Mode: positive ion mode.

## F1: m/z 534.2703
72.0807 <20> C4H10N+;
84.0807 <8> C5H10N+;
89.0597 <42> C4H9O2+;
95.0490 <8> C6H7O+;
98.0600 <58> C5H8NO+;
99.0440 <56> C5H7O2+;
110.0964 <65> C7H12N+;
123.0802 <15> C8H11O+;
124.0870 <9>;
126.0914 <15> C7H12NO+;
128.1071 <100> C7H14NO+;
133.0860 <27>;
136.0759 <8> C8H10NO+;
140.1071 <12> C8H14NO+;
145.1013 <10> C11H13+;
150.0915 <13> C9H12NO+;
154.0865 <46> C8H12NO2+;
159.1170 <11> C12H15+;
170.1178 <11> C9H16NO2+;
180.1387 <11> C11H18NO+;
208.1338 <38> C12H18NO2+;
268.1558 <61>;
286.1820 <8>;
318.2073 <11> C19H28NO3+;
394.2254 <15>;
456.2406 <13>;
474.2509 <44> C26H36NO7+ (C2H4O2 lost);
534.2718 <16> C28H40NO9+ (precursor)
Annotation: C28H40NO9+; most likely C28H39NO9 as [M+H]+. No structure assigned. (p = 0.77). tR 317 s.

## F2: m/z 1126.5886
113.0708 <3> C5H9N2O+;
115.0866 <6> C5H11N2O+;
120.0808 <3> C8H10N+;
122.0717 <3> C6H8N3+;
128.1072 <4> C7H14NO+;
131.0813 <3> C5H11N2O2+;
143.0815 <5> C6H11N2O2+;
184.1443 <4> C9H18N3O+;
208.1331 <7> C12H18NO2+;
226.1443 <5> C12H20NO3+;
268.1571 <8> C17H20N2O+•;
276.3384 <4>;
363.1193 <4>;
388.4025 <4> C21H50N5O+;
464.2242 <5>;
606.2998 <15>;
622.2910 <8>;
623.3023 <7>;
652.5306 <5>;
731.3287 <11>;
751.3489 <11>;
764.2026 <6> C33H32N8O14+•;
1030.5370 <6>;
1048.5356 <11> C52H74N9O14+ (C6H6 lost);
1066.5593 <12> C56H76N9O12+ (C2H4O2 lost);
1090.5311 <6>;
1108.5516 <19> C58H76N8O14+•;
1126.5801 <100> C58H80N9O14+ (precursor)
Annotation: C58H80N9O14+; most likely C29H38N4O7 as [2M+NH4]+. No structure assigned. This ion alone may not settle the call. (p = 0.72). tR 318 s.

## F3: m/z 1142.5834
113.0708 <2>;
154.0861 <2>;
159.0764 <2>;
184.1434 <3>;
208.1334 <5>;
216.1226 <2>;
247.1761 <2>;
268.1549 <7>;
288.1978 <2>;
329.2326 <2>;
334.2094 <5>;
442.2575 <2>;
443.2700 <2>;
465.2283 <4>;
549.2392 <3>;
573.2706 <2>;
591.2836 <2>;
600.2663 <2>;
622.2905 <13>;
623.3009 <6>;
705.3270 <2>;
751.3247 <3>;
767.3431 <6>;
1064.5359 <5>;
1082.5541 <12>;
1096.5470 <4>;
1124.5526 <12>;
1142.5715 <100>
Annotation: Precursor loses C6H6 to 1064.5359. By mass alone: 159.0764 C6H11N2O3+, 154.0861 C8H12NO2+, 113.0708 C5H9N2O+. tR 317 s.

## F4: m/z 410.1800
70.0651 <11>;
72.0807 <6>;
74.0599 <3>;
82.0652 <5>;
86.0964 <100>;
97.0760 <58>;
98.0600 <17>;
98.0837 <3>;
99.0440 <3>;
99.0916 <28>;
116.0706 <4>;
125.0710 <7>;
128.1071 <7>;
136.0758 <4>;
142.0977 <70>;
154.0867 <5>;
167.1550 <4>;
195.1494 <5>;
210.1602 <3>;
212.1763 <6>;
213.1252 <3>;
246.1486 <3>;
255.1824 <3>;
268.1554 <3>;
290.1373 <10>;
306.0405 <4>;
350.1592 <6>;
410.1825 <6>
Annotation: By mass alone: 142.0977 C6H12N3O+, 128.1071 C7H14NO+, 125.0710 C6H9N2O+, 99.0916 C5H11N2+, 98.0600 C5H8NO+, 97.0760 C5H9N2+, 86.0964 C5H12N+, 72.0807 C4H10N+, 70.0651 C4H8N+. Possible markers: 86.0964 (leucine or isoleucine immonium). tR 320 s.

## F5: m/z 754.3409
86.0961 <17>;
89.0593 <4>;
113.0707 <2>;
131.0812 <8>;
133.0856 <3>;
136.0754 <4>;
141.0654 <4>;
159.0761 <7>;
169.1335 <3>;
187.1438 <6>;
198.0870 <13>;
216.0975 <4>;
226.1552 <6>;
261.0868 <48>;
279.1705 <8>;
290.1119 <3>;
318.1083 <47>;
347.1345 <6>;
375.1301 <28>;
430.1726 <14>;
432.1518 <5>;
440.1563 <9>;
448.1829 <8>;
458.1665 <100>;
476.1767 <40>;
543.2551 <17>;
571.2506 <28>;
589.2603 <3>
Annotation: Candidate ion formulas, none certain: C35H52N3O15+ 0.53. Top candidate: [M+H]+ of C35H51N3O15. Under C35H52N3O15+: assigned ions: 571.2506 C26H39N2O12+, 543.2551 C25H39N2O11+, 476.1767 C20H30NO12+, 458.1665 C20H28NO11+, 448.1829 C19H30NO11+, 440.1563 C20H26NO10+, 432.1518 C18H26NO11+, 430.1726 C19H28NO10+, 375.1301 C16H23O10+, 347.1345 C15H23O9+, 318.1083 C15H16N3O5+, 279.1705 C15H23N2O3+, 261.0868 C13H13N2O4+, 226.1552 C11H20N3O2+, 198.0870 C8H12N3O3+, 187.1438 C9H19N2O2+, 159.0761 C6H11N2O3+, 131.0812 C5H11N2O2+, 89.0593 C4H9O2+, 86.0961 C5H12N+. tR 316 s.

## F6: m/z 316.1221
68.0496 <3>;
69.0336 <4>;
70.0652 <2>;
81.0336 <2>;
81.0700 <3>;
85.0107 <2>;
85.0649 <3>;
87.0442 <4>;
98.0060 <2>;
98.0601 <19> C5H8NO+;
99.0265 <2>;
99.0442 <9> C5H7O2+;
99.0806 <17> C6H11O+;
111.0806 <2>;
126.0373 <100> C6H8NS+;
126.0914 <17> C7H12NO+;
127.0755 <4>;
144.0480 <4> C6H10NOS+;
150.0916 <7> C9H12NO+;
158.1178 <3>;
178.1230 <9> C11H16NO+;
206.1179 <7> C12H16NO2+;
212.0744 <9> C10H14NO2S+;
224.1286 <7> C12H18NO3+ (C2H4O2S lost);
230.0851 <12> C10H16NO3S+ (C4H6O2 lost);
238.1441 <3>;
256.1546 <19> C13H22NO4+ (COS lost);
316.1216 <2> C14H22NO5S+ (precursor)
Annotation: C14H22NO5S+; most likely C14H21NO5S as [M+H]+. No structure assigned. (p = 0.74). tR 322 s.

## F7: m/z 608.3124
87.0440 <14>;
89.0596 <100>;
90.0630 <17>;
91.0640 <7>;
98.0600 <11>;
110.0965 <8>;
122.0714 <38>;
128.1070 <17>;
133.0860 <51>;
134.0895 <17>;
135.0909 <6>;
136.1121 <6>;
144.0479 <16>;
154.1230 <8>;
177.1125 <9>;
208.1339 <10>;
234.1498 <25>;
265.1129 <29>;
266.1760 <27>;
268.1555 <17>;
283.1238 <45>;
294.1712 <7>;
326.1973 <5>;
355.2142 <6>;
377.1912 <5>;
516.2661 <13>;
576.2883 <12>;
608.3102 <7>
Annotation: By mass alone: 154.1230 C9H16NO+, 136.1121 C9H14N+, 128.1070 C7H14NO+, 122.0714 C6H8N3+, 110.0965 C7H12N+, 98.0600 C5H8NO+, 89.0596 C4H9O2+, 87.0440 C4H7O2+. Possible markers: 89.0596 (polyethylene glycol unit). tR 319 s.

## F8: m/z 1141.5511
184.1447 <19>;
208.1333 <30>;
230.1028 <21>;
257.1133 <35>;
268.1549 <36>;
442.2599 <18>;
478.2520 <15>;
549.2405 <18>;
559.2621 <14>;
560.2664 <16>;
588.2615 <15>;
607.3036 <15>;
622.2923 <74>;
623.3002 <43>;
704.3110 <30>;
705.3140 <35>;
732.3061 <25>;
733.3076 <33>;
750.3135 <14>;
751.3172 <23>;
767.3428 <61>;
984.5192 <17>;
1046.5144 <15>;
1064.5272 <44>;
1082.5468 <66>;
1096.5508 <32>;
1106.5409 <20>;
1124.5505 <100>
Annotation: Not annotated. tR 322 s.

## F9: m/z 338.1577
70.0651 <4>;
71.0491 <5> C4H7O+;
81.0335 <4> C5H5O+;
81.0698 <6> C6H9+;
85.0648 <8> C5H9O+;
98.0600 <62> C5H8NO+;
98.0964 <5> C6H12N+;
99.0440 <25> C5H7O2+;
99.0804 <59> C6H11O+;
108.0808 <4> C7H10N+;
109.0648 <4> C7H9O+;
111.0804 <10> C7H11O+;
126.0913 <61> C7H12NO+;
127.0754 <17> C7H11O2+;
141.0910 <8> C8H13O2+;
150.0915 <22> C9H12NO+;
158.1176 <10> C8H16NO2+;
164.1070 <4> C10H14NO+;
178.1228 <33> C11H16NO+;
180.0998 <3>;
206.1177 <29> C12H16NO2+;
224.1285 <24> C12H18NO3+;
234.1106 <4>;
238.1440 <14> C13H20NO3+;
246.1103 <9> C12H17NNaO3+ (C3H8O3 lost);
256.1545 <76> C13H22NO4+ (C2H3NaO2 lost);
278.1368 <100> C13H21NNaO4+ (C2H4O2 lost);
338.1575 <85> C15H25NNaO6+ (precursor)
Annotation: C15H25NNaO6+; most likely C15H25NO6 as [M+Na]+. No structure assigned. This ion alone may not settle the call. (p = 0.72). tR 322 s.

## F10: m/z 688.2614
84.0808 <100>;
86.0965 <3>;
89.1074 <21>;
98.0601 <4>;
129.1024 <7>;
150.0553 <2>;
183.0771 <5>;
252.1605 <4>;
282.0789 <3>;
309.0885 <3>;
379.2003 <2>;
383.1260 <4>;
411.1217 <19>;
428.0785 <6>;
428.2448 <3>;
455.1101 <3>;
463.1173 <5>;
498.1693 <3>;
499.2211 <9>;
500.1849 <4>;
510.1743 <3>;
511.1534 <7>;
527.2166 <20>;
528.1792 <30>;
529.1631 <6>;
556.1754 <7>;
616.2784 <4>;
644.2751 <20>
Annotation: By mass alone: 129.1024 C6H13N2O+, 89.1074 C4H13N2+, 84.0808 C5H10N+. Possible markers: 84.0808 (lysine or pipecolate immonium). tR 318 s.

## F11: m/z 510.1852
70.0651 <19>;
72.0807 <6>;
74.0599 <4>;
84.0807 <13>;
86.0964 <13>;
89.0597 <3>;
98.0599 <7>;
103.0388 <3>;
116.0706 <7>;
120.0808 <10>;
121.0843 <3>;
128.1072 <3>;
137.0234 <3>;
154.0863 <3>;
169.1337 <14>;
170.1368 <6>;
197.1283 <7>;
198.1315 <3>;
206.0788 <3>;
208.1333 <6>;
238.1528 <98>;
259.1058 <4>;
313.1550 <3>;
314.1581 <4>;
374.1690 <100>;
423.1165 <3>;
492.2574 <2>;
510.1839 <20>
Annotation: By mass alone: 169.1337 C9H17N2O+, 120.0808 C8H10N+, 116.0706 C5H10NO2+, 98.0599 C5H8NO+, 86.0964 C5H12N+, 84.0807 C5H10N+, 72.0807 C4H10N+, 70.0651 C4H8N+. Possible markers: 70.0651 (proline immonium). Candidate ion formulas, none certain: C24H29N3NaO8+ 0.08. tR 320 s.

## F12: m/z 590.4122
84.0814 <2>;
86.0969 <3>;
87.0446 <14> C4H7O2+;
89.0602 <100> C4H9O2+;
90.0637 <6>;
98.0607 <6>;
99.0446 <1>;
101.0604 <5> C5H9O2+;
103.0760 <5> C5H11O2+;
131.0712 <4> C6H11O3+;
133.0869 <57>;
134.0905 <3>;
147.1026 <8> C7H15O3+;
175.0980 <2>;
177.1139 <9>;
183.1502 <2>;
191.1294 <3>;
208.1349 <2>;
211.1458 <2>;
221.1400 <2>;
235.1558 <2>;
239.1515 <2>;
283.1782 <2>;
316.2306 <2>;
318.2097 <3>;
446.2613 <2>;
460.2016 <2>;
530.2388 <2>
Annotation: C27H60NO12+; most likely C27H56O12 as [M+NH4]+. No structure assigned. A better scan would help confirm this. (p = 0.89). tR 315 s.

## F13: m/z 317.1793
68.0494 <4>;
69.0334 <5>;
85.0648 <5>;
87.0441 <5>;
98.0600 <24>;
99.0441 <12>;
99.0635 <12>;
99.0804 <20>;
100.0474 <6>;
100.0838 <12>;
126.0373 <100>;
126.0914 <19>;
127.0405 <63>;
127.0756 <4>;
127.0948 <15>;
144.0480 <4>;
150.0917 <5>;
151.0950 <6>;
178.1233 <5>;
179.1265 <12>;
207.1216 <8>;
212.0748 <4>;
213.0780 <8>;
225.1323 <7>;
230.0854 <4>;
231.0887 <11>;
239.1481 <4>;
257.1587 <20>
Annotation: Best ion formula, uncertain: C15H26NO6+. What was isolated is the M+1 isotope of that ion. tR 322 s.

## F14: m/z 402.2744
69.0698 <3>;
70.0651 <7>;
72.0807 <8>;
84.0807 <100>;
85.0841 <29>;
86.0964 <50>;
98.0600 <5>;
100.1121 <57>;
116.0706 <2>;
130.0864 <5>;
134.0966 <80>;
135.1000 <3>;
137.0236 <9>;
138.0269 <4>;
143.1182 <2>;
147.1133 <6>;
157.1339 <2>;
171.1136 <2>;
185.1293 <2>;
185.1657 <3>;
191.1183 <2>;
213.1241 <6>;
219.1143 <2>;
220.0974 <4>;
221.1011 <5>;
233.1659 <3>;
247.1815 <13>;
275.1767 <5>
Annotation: By mass alone: 147.1133 C6H15N2O2+, 134.0966 C9H12N+, 130.0864 C6H12NO2+, 100.1121 C6H14N+, 86.0964 C5H12N+, 84.0807 C5H10N+, 72.0807 C4H10N+, 70.0651 C4H8N+. Possible markers: 86.0964 (leucine or isoleucine immonium), 84.0807 (lysine or pipecolate immonium). tR 320 s.

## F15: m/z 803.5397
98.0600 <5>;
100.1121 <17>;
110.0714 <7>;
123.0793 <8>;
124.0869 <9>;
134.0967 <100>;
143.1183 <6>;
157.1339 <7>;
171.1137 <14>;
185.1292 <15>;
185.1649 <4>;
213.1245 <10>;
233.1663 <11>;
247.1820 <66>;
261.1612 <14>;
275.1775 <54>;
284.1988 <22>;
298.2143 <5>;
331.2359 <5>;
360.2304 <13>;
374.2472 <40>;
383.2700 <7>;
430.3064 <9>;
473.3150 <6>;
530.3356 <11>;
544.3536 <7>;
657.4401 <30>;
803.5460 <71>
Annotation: By mass alone: 157.1339 C8H17N2O+, 143.1183 C7H15N2O+, 134.0967 C9H12N+, 124.0869 C6H10N3+, 110.0714 C5H8N3+, 100.1121 C6H14N+, 98.0600 C5H8NO+. tR 320 s.

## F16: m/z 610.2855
84.0805 <4>;
95.0491 <3>;
98.0597 <16> C5H8NO+;
134.0576 <3>;
162.0887 <3>;
202.1202 <6> C11H17NNaO+;
206.0788 <11> C9H13NNaO3+;
208.1333 <7> C12H18NO2+;
220.0946 <5> C10H15NNaO3+;
232.1310 <8> C12H19NNaO2+;
234.1495 <3>;
246.1465 <6> C13H21NNaO2+;
252.1594 <29> C14H22NO3+;
274.1418 <31> C14H21NNaO3+;
276.1569 <14> C14H23NNaO3+;
281.0996 <7> C12H18NaO6+;
291.1713 <3>;
304.1522 <4>;
304.1918 <5> C18H26NO3+;
322.2020 <6> C18H28NO4+;
334.1624 <87> C16H25NNaO5+;
335.1699 <4>;
344.1831 <40> C18H27NNaO4+;
352.1725 <3>;
404.2048 <100> C20H31NNaO6+;
462.2094 <3>;
550.2741 <3>;
610.2866 <14> C28H45NNaO12+ (precursor)
Annotation: Best ion formula, uncertain: C28H45NNaO12+. This ion alone may not settle the call. (p = 0.78). tR 314 s.

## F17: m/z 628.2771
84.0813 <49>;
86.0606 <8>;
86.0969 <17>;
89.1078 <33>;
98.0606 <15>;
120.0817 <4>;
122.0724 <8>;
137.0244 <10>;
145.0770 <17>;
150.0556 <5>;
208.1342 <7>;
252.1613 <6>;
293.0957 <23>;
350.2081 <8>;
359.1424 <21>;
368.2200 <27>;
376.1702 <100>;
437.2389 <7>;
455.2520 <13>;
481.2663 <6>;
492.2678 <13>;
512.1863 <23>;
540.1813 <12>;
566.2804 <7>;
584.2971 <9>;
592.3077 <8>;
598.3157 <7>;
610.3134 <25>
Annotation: By mass alone: 98.0606 C5H8NO+, 89.1078 C4H13N2+, 86.0969 C5H12N+, 86.0606 C4H8NO+, 84.0813 C5H10N+. Possible markers: 86.0969 (leucine or isoleucine immonium), 84.0813 (lysine or pipecolate immonium). tR 315 s.

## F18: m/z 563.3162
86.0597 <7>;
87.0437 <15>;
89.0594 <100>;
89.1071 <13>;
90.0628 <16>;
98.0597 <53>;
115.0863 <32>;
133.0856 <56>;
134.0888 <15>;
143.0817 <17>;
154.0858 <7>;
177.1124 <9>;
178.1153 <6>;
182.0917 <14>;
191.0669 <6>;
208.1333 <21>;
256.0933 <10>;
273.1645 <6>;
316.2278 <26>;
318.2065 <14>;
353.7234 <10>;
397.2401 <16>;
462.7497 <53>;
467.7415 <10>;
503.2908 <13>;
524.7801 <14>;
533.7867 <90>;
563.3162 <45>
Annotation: By mass alone: 143.0817 C6H11N2O2+, 115.0863 C5H11N2O+, 89.1071 C4H13N2+, 89.0594 C4H9O2+, 87.0437 C4H7O2+, 86.0597 C4H8NO+. Possible markers: 89.0594 (polyethylene glycol unit). tR 317 s.

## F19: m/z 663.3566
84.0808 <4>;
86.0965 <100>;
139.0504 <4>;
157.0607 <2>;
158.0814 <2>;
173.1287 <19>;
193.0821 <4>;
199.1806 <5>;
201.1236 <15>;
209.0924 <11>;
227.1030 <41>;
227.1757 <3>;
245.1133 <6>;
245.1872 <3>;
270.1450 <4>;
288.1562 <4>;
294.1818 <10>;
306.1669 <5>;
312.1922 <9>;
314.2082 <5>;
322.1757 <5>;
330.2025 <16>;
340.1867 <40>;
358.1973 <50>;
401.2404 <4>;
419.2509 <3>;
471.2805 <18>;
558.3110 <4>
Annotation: By mass alone: 173.1287 C8H17N2O2+, 86.0965 C5H12N+. Possible markers: 86.0965 (leucine or isoleucine immonium). Candidate ion formulas, none certain: C28H51N6O12+ 0.17. tR 321 s.

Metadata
Sample origin: Burkholderia
Mass spectrometer: Orbitrap ID-X
Study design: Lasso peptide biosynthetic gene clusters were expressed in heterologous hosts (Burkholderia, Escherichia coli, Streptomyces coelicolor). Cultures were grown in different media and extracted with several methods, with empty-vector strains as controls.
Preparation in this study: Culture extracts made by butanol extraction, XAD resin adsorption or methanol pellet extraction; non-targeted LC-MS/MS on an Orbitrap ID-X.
This injection: extract: XAD resin; method: Orbitrap ID-X LC-MS/MS
Study: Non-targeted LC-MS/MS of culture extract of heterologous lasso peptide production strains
